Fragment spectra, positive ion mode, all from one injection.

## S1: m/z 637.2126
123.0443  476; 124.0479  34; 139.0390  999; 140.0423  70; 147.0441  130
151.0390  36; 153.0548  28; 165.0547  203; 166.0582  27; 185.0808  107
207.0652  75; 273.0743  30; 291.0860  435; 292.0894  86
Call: Fragments with one fitting formula: 139.0390 C7H7O3+, 123.0443 C7H7O2+. Eluted at 108 s.

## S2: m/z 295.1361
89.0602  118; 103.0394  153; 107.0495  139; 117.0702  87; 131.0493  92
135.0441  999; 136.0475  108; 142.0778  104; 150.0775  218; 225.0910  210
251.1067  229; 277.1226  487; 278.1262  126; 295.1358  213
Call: Fragments with one fitting formula: 117.0702 C9H9+, 107.0495 C7H7O+, 103.0394 C4H7O3+, 89.0602 C4H9O2+. Eluted at 101 s.

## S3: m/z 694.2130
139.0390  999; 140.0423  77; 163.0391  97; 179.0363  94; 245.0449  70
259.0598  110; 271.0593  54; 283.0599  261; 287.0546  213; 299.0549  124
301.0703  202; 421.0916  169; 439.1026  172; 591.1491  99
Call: Formula candidates: C35H36NO14+ (96% of fragment height). Under C35H36NO14+: assigned ions: 591.1491 C31H27O12+, 439.1026 C23H19O9+, 421.0916 C23H17O8+, 301.0703 C16H13O6+, 299.0549 C16H11O6+, 287.0546 C15H11O6+, 283.0599 C16H11O5+, 271.0593 C15H11O5+, 259.0598 C14H11O5+, 245.0449 C13H9O5+, 163.0391 C9H7O3+, 139.0390 C7H7O3+. Eluted at 98 s.

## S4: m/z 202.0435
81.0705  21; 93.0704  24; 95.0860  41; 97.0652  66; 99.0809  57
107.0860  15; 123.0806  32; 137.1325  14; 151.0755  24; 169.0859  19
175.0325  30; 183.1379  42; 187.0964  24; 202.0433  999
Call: Losses from the precursor: HCN to 175.0325. Eluted at 116 s.

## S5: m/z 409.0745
85.0297  37; 104.1074  57; 123.0453  33; 145.0285  245 "C9H5O2+"; 177.0546  649 "C10H9O3+ feruloyl acylium"
178.0579  91; 184.0758  78; 199.0367  548 "C10H8NaO3+"; 200.0402  83; 215.0195  52 "C8H7O7+"
232.9944  34; 233.0268  999 "C6H10NaO8+"; 234.0309  73; 409.0736  343 "C16H18NaO11+ (precursor)"
Call: Likely O-Feruloylgalactaric acid, COc1cc(C=CC(=O)OC(C(=O)O)C(O)C(O)C(O)C(=O)O)ccc1O (C16H18O11, [M+Na]+). Class: Organooxygen compounds. Eluted at 103 s.
Ranked candidates for C16H18O11 [M+Na]+: O-Feruloylgalactaric acid, COc1cc(C=CC(=O)OC(C(=O)O)C(O)C(O)C(O)C(=O)O)ccc1O (0.83); other (0.17)

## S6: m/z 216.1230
93.0704  184 "C7H9+"; 95.0496  238 "C6H7O+"; 99.0445  762 "C5H7O2+"; 109.0651  156 "C7H9O+"; 111.0809  234 "C7H11O+"
123.0806  146; 135.0806  184 "C9H11O+ loss of CH7NO3"; 139.0753  250 "C8H11O2+ loss of C2H7NO2"; 153.0909  263 "C9H13O2+ loss of CH5NO2"; 155.1065  162 "C9H15O2+ loss of CH3NO2"
165.0912  257; 170.1541  242; 181.0857  870 "C10H13O3+ loss of H2O + NH3"; 183.1016  999
Call: The ion is C10H18NO4+. Eluted at 88 s.

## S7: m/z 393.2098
95.0496  32 "C6H7O+"; 99.0446  28 "C5H7O2+"; 109.0664  22; 123.0456  18; 123.0820  22
125.0611  18; 125.0975  22; 149.0235  103 "C8H5O3+"; 150.0267  65; 151.0775  21
209.0785  248; 278.1610  178; 279.1682  22; 393.2097  999 "C16H34NaO9+ (precursor)"
Call: Likely Octaethylene glycol, OCCOCCOCCOCCOCCOCCOCCOCCO (C16H34O9, [M+Na]+). This ion alone may not settle the call. Eluted at 127 s.

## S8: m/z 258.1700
95.0497  318 "C6H7O+"; 99.0446  321 "C5H7O2+"; 102.0918  468; 109.0651  256 "C7H9O+"; 123.0806  211
125.0599  233 "C7H9O2+"; 129.0547  247 "C6H9O3+"; 139.0753  347 "C8H11O2+"; 156.1383  999 "C9H18NO+"; 167.0703  966
170.0576  307 "C8H10O4+•"; 196.1333  566 "C11H18NO2+ loss of C2H6O2"; 198.1488  218 "C11H20NO2+ loss of C2H4O2"; 242.1387  250 "C12H20NO4+ loss of CH4"
Call: Best ion formula, uncertain: C13H24NO4+. Eluted at 104 s.

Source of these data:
Organism: Homo sapiens
MS platform: Q Exactive
Preparation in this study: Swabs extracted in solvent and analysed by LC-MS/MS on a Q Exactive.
Run details: area: right; material: skin swab
Data set: MS Group 3 through 3
Keywords: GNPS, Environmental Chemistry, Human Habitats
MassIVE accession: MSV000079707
